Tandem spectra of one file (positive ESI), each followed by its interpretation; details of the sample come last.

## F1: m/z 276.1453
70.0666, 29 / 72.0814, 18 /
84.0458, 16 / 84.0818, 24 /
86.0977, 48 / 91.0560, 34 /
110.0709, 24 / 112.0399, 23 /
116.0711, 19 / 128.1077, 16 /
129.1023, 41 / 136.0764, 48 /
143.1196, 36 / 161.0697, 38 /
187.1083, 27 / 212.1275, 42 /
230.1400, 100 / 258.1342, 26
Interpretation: The ion is C12H22NO6+. A better scan would help confirm this. Eluted at 0.4 min.
Peak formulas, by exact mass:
  m/z 72.0814 C4H10N+
  m/z 84.0818 C5H10N+ (loss of C7H12O6)
  m/z 86.0977 C5H12N+ (loss of C7H10O6)
  m/z 112.0399 C5H6NO2+ (loss of C7H16O4)
  m/z 116.0711 C5H10NO2+ (loss of C7H12O4)
  m/z 128.1077 C7H14NO+ (loss of C5H8O5)
  m/z 136.0764 C8H10NO+ (loss of C4H12O5)
  m/z 230.1400 C11H20NO4+ (loss of CH2O2)
  m/z 258.1342 C12H20NO5+ (loss of H2O)
Chance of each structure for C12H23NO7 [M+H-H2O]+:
  CC(C)CC(NC(C=O)C(O)C(O)C(O)CO)C(=O)O (39%)
  CC(C)CC(NCC(=O)C(O)C(O)C(O)CO)C(=O)O (5%)
  not listed (56%)

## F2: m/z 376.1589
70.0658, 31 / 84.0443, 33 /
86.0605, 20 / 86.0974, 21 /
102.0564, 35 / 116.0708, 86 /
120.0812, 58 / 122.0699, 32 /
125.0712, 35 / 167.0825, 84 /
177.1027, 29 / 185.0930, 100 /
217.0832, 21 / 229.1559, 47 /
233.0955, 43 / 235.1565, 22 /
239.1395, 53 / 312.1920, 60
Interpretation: Small ions: 120.0812 C8H10N+, 116.0708 C5H10NO2+, 86.0974 C5H12N+, 86.0605 C4H8NO+, 84.0443 C4H6NO+, 70.0658 C4H8N+. Often a marker: 120.0812 (phenylalanine immonium), 86.0974 (leucine or isoleucine immonium), 84.0443 (glutamate or glutamine fragment); isomers are possible. Eluted at 1.1 min.

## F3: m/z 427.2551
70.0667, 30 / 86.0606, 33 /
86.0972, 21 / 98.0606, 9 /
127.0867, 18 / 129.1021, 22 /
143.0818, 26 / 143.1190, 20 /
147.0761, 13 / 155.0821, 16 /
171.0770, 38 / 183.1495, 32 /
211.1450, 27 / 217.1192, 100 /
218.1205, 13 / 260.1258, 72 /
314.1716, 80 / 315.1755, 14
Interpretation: Likely formula C20H34N4O6 ([M+H]+, ion C20H35N4O6+). Eluted at 1.5 min.
Peak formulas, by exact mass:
  m/z 86.0606 C4H8NO+
  m/z 86.0972 C5H12N+
  m/z 98.0606 C5H8NO+
  m/z 127.0867 C6H11N2O+
  m/z 129.1021 C6H13N2O+
  m/z 143.0818 C6H11N2O2+
  m/z 143.1190 C7H15N2O+
  m/z 147.0761 C5H11N2O3+
  m/z 155.0821 C7H11N2O2+
  m/z 171.0770 C7H11N2O3+
  m/z 183.1495 C10H19N2O+
  m/z 211.1450 C11H19N2O2+
  m/z 217.1192 C9H17N2O4+
  m/z 260.1258 C10H18N3O5+ (loss of C10H17NO)
  m/z 314.1716 C14H24N3O5+ (loss of C6H11NO)
Chance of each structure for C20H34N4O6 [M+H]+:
  CCC(C)C(N)C(=O)N1CCCC1C(=O)N1CCCC1C(=O)NC(C(=O)O)C(C)O (in silico) (9%)
  CC(C)CC(N)C(=O)N1CCCC1C(=O)N1CCCC1C(=O)NC(C(=O)O)C(C)O (in silico) (7%)
  not listed (84%)

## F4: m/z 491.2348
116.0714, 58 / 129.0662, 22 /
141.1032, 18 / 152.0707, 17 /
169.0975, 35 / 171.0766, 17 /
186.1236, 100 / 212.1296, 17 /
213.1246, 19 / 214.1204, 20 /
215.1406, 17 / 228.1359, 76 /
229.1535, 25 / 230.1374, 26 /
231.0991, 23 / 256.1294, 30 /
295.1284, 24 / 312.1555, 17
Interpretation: Small ions: 171.0766 C7H11N2O3+, 141.1032 C7H13N2O+, 129.0662 C5H9N2O2+, 116.0714 C5H10NO2+. Eluted at 1.5 min.

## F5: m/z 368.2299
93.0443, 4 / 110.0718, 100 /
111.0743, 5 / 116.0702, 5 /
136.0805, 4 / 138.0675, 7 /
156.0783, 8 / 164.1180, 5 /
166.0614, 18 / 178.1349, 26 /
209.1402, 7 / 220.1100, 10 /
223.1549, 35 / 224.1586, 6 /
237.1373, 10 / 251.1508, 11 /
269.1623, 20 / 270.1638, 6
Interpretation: Tentatively CC(C)CC(NC(=O)C(N)Cc1cnc[nH]1)C(=O)NC(C(=O)O)C(C)C or a related isomer (C17H29N5O4, [M+H]+). Eluted at 1.5 min.
Peak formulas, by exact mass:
  m/z 93.0443 C5H5N2+
  m/z 110.0718 C5H8N3+
  m/z 138.0675 C6H8N3O+
  m/z 156.0783 C6H10N3O2+
  m/z 164.1180 C9H14N3+
  m/z 166.0614 C7H8N3O2+
  m/z 178.1349 C10H16N3+ (loss of C7H14N2O4)
  m/z 209.1402 C10H17N4O+ (loss of C7H13NO3)
  m/z 220.1100 C11H14N3O2+ (loss of C6H16N2O2)
  m/z 251.1508 C12H19N4O2+ (loss of C5H11NO2)
  m/z 269.1623 C12H21N4O3+ (loss of C5H9NO)

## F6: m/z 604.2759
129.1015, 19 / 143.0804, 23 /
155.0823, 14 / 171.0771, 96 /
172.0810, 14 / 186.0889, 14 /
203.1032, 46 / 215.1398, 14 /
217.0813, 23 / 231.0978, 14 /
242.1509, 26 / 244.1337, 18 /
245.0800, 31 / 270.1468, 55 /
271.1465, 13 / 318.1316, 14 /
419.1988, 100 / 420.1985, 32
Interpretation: Likely formula C24H41N7O9S ([M+H]+, ion C24H42N7O9S+). Class: Carboxylic acids and derivatives. A better scan would help confirm this. Eluted at 1.6 min.
Peak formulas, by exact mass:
  m/z 155.0823 C7H11N2O2+
  m/z 171.0771 C7H11N2O3+
  m/z 186.0889 C7H12N3O3+
  m/z 203.1032 C8H15N2O4+
  m/z 215.1398 C10H19N2O3+
  m/z 231.0978 C9H15N2O5+
  m/z 242.1509 C11H20N3O3+
  m/z 271.1465 C16H19N2O2+
  m/z 419.1988 C17H31N4O6S+ (loss of C7H11N3O3)
Chance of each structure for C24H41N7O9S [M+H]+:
  CSCCC(NC(=O)C(NC(=O)CNC(=O)C1CC(O)CN1C(=O)C(CCC(N)=O)NC(=O)CN)C(C)C)C(=O)O (in silico) (15%)
  not listed (85%)

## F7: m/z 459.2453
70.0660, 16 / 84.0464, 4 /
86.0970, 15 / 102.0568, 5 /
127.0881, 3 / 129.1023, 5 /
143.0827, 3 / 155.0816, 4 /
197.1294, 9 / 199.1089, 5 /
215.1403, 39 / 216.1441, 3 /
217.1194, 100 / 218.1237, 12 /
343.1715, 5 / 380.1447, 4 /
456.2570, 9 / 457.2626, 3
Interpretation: Likely formula C20H34N4O8 ([M+H]+, ion C20H35N4O8+). Class: Polypeptides. Eluted at 1.8 min.
Peak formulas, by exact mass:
  m/z 70.0660 C4H8N+
  m/z 86.0970 C5H12N+
  m/z 129.1023 C6H13N2O+
  m/z 155.0816 C7H11N2O2+
  m/z 197.1294 C10H17N2O2+
  m/z 199.1089 C9H15N2O3+
  m/z 215.1403 C10H19N2O3+
  m/z 217.1194 C9H17N2O4+
Chance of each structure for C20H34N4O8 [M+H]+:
  CCC(C)C(NC(=O)C(N)CCC(=O)O)C(=O)N1CCCC1C(=O)NC(C(=O)O)C(C)O (in silico) (16%)
  CC(C)CC(NC(=O)C(N)CCC(=O)O)C(=O)N1CCCC1C(=O)NC(C(=O)O)C(C)O (in silico) (4%)
  not listed (80%)

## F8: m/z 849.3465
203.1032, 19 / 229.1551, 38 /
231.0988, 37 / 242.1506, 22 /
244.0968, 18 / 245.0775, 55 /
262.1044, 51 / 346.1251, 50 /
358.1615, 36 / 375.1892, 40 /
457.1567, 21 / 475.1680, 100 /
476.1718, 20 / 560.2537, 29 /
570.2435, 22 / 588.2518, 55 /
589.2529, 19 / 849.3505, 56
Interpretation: Best ion formula, uncertain: C33H53N8O18+. Eluted at 1.8 min.
Peak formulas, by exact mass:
  m/z 203.1032 C8H15N2O4+
  m/z 229.1551 C11H21N2O3+
  m/z 242.1506 C11H20N3O3+
  m/z 245.0775 C9H13N2O6+
  m/z 849.3505 C33H53N8O18+ precursor

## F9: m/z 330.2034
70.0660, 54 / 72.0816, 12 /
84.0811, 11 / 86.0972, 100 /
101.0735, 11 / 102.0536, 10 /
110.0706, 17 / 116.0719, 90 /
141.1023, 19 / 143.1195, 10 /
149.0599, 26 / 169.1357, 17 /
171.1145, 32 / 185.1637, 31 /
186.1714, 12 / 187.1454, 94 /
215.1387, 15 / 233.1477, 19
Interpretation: Likely formula C15H27N3O5 ([M+H]+, ion C15H28N3O5+). Eluted at 2.0 min.
Peak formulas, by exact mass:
  m/z 70.0660 C4H8N+
  m/z 72.0816 C4H10N+
  m/z 84.0811 C5H10N+
  m/z 86.0972 C5H12N+
  m/z 116.0719 C5H10NO2+
  m/z 141.1023 C7H13N2O+ (loss of C8H15NO4)
  m/z 149.0599 C9H9O2+ (loss of C6H19N3O3)
  m/z 171.1145 C8H15N2O2+ (loss of C7H13NO3)
  m/z 187.1454 C9H19N2O2+ (loss of C6H9NO3)
Chance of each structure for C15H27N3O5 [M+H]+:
  Thr-Ile-Pro, CCC(C)C(NC(=O)C(N)C(C)O)C(=O)N1CCCC1C(=O)O (10%)
  Thr-Leu-Pro, CC(C)CC(NC(=O)C(N)C(C)O)C(=O)N1CCCC1C(=O)O (7%)
  not listed (83%)

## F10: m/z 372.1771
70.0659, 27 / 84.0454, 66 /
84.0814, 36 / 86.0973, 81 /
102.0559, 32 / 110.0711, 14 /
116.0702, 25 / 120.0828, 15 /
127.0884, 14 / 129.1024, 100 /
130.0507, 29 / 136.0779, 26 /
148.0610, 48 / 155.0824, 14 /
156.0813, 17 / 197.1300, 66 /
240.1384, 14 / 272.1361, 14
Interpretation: Small ions: 156.0813 C11H10N+, 130.0507 C5H8NO3+, 110.0711 C5H8N3+, 102.0559 C4H8NO2+, 86.0973 C5H12N+, 84.0814 C5H10N+, 84.0454 C4H6NO+, 70.0659 C4H8N+. Often a marker: 86.0973 (leucine or isoleucine immonium), 84.0814 (lysine or pipecolate immonium), 84.0454 (glutamate or glutamine fragment); isomers are possible. Eluted at 2.2 min.

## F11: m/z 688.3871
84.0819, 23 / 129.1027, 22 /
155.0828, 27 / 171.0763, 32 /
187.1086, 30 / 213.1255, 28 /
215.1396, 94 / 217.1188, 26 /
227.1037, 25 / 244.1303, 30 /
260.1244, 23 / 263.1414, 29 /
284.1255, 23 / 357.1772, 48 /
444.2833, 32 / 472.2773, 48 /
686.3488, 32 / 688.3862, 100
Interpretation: Small ions: 171.0763 C7H11N2O3+, 84.0819 C5H10N+. Often a marker: 84.0819 (lysine or pipecolate immonium); isomers are possible. Eluted at 2.3 min.

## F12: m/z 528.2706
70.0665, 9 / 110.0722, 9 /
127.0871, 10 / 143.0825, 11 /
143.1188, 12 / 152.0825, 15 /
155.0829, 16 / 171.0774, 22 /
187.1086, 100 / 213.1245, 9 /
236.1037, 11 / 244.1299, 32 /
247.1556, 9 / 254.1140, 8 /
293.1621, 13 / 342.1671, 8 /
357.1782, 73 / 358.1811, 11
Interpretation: Small ions: 143.1188 C7H15N2O+. Eluted at 2.3 min.

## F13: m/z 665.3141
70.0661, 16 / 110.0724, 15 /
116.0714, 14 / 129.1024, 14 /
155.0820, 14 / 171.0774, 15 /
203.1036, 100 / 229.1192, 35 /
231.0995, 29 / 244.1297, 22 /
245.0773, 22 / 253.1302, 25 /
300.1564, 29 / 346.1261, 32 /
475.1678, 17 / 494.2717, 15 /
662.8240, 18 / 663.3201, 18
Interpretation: Likely formula C30H44N6O11 ([M+H]+, ion C30H45N6O11+). A better scan would help confirm this. Eluted at 2.5 min.
Peak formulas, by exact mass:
  m/z 70.0661 C4H8N+
  m/z 110.0724 C5H8N3+
  m/z 116.0714 C5H10NO2+
  m/z 129.1024 C6H13N2O+
  m/z 155.0820 C7H11N2O2+
  m/z 171.0774 C7H11N2O3+
  m/z 203.1036 C8H15N2O4+
  m/z 229.1192 C10H17N2O4+
  m/z 244.1297 C10H18N3O4+
  m/z 245.0773 C9H13N2O6+
  m/z 300.1564 C13H22N3O5+
  m/z 475.1678 C18H27N4O11+ (loss of C12H18N2)
  m/z 494.2717 C21H40N3O10+ (loss of C9H5N3O)

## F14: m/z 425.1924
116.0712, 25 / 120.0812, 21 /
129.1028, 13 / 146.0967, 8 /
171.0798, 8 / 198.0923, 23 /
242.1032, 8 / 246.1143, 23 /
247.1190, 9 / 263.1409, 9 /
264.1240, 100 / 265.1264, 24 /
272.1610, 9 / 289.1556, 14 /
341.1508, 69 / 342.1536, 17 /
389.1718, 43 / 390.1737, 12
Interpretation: Best ion formula, uncertain: C20H29N2O8+. Eluted at 2.6 min.
Peak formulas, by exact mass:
  m/z 116.0712 C5H10NO2+
  m/z 120.0812 C8H10N+
  m/z 129.1028 C6H13N2O+
  m/z 146.0967 C10H12N+
  m/z 198.0923 C13H12NO+
  m/z 242.1032 C11H16NO5+ (loss of C9H13NO3)
  m/z 246.1143 C14H16NO3+ (loss of C6H13NO5)
  m/z 263.1409 C14H19N2O3+ (loss of C6H10O5)
  m/z 264.1240 C14H18NO4+ (loss of C6H11NO4)
  m/z 289.1556 C16H21N2O3+ (loss of C4H8O5)
  m/z 341.1508 C19H21N2O4+ (loss of CH8O4)
  m/z 389.1718 C20H25N2O6+ (loss of 2 H2O)
Chance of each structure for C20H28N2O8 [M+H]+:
  O=C(CNC(Cc1ccccc1)C(=O)N1CCCC1C(=O)O)C(O)C(O)C(O)CO (in silico) (17%)
  not listed (83%)

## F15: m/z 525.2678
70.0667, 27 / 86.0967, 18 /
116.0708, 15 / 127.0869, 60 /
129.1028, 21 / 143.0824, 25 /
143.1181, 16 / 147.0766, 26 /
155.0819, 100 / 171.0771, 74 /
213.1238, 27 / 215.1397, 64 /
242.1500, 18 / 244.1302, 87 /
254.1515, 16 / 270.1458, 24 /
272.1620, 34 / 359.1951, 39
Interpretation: Best ion formula, uncertain: C23H37N6O8+. A better scan would help confirm this. Eluted at 2.6 min.
Peak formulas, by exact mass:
  m/z 86.0967 C5H12N+
  m/z 116.0708 C5H10NO2+
  m/z 127.0869 C6H11N2O+
  m/z 129.1028 C6H13N2O+
  m/z 143.0824 C6H11N2O2+
  m/z 143.1181 C7H15N2O+
  m/z 147.0766 C5H11N2O3+
  m/z 155.0819 C7H11N2O2+
  m/z 171.0771 C7H11N2O3+
  m/z 213.1238 C10H17N2O3+
  m/z 215.1397 C10H19N2O3+
  m/z 242.1500 C11H20N3O3+
  m/z 244.1302 C10H18N3O4+
  m/z 254.1515 C12H20N3O3+
  m/z 270.1458 C12H20N3O4+
  m/z 272.1620 C12H22N3O4+
  m/z 359.1951 C15H27N4O6+ (loss of C8H10N2O2)

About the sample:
Organism or sample type: Bacteroides vulgatus
Instrument: impact HD
Study design: Four human gut bacteria were grown anaerobically for 48 h in diluted BHI medium, some with a mix of reference chemical compounds added. Extracts were analysed by LC-MS/MS to find microbial biotransformation of the compounds. Uninoculated medium controls are included.
Extract: methanol-water (1:1)
Material: bacterial culture
Medium: diluted BHI
Time: 48 h
Setting: anaerobic
Strain: ATCC 8482
Treatment: reference chemical compound mix
Dataset: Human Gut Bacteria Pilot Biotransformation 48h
